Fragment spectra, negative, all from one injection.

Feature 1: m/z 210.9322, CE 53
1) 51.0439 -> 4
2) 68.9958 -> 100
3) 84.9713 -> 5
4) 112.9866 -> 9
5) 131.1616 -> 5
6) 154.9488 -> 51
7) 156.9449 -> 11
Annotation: Likely inorganic or metal-containing ion. This scan alone may not settle the call. Observed at 8.0 min.

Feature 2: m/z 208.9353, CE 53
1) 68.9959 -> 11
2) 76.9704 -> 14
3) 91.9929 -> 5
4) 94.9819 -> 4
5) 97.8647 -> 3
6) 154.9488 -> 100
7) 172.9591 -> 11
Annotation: Likely inorganic or metal-containing ion. Observed at 8.3 min.

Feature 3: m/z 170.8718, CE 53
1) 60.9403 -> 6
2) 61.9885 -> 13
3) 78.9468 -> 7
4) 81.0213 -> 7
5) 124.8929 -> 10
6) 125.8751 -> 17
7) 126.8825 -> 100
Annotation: Likely inorganic or metal-containing ion. The spectrum may be mixed. Observed at 8.1 min.

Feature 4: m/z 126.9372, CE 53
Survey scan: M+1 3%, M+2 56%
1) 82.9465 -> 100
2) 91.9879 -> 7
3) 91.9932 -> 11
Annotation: Likely inorganic or metal-containing ion. This scan alone may not settle the call. Observed at 8.0 min.

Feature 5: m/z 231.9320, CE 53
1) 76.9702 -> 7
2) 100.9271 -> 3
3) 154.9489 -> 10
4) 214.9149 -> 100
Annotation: Likely inorganic or metal-containing ion. Observed at 8.2 min.

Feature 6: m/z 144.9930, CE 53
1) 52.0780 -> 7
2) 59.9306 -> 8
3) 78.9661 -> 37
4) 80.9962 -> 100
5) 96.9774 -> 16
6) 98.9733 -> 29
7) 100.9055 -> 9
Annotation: Likely inorganic or metal-containing ion. This scan alone may not settle the call. Observed at 8.2 min.

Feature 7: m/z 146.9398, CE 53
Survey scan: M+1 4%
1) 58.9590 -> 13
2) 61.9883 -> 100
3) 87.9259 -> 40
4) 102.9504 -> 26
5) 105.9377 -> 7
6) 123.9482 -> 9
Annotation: Likely inorganic or metal-containing ion. Observed at 8.0 min.

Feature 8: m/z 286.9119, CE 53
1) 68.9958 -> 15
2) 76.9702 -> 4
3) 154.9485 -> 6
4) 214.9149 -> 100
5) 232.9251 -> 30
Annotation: Likely inorganic or metal-containing ion. Observed at 8.2 min.

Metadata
Instrument: Thermo Q Exactive Orbitrap
Sample metadata: run type: blank
Dataset: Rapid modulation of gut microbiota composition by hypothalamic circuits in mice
